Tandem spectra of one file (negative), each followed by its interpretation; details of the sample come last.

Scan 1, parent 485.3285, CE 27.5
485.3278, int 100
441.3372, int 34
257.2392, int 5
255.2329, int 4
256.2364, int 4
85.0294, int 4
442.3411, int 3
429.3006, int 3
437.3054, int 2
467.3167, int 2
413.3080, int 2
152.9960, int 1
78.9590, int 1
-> Tentative formulas, best first: C30H45O5- (58% of fragment height). The first would be C30H46O5 as [M-H]-. If C30H45O5-: peaks explained: 467.3167 C30H43O4-, 441.3372 C29H45O3-, 413.3080 C27H41O3-, 255.2329 C16H31O2-, 85.0294 C4H5O2-.

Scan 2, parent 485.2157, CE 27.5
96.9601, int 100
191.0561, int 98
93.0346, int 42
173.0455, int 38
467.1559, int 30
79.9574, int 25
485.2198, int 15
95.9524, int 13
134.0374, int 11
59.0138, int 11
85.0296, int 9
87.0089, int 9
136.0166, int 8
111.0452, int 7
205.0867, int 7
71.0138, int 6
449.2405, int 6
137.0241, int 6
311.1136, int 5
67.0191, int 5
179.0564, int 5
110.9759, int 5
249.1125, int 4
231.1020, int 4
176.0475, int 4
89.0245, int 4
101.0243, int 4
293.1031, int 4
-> Small ions: 111.0452 C6H7O2-, 93.0346 C6H5O-, 87.0089 C3H3O3-, 85.0296 C4H5O2-, 71.0138 C3H3O2-, 59.0138 C2H3O2-. Commonly read as 93.0346 (phenolate), though other structures fit.

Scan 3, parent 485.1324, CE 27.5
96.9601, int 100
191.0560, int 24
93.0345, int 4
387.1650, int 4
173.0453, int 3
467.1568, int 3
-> Tentative formulas, best first: C23H25N4O4S2- (84% of fragment height).

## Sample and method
Organism listed for the study: Gardenia jasminoides
MS platform: Q Exactive
Dataset: Reference metabolome of Gardenia jasminoides, several tissues, redundant spectra removed
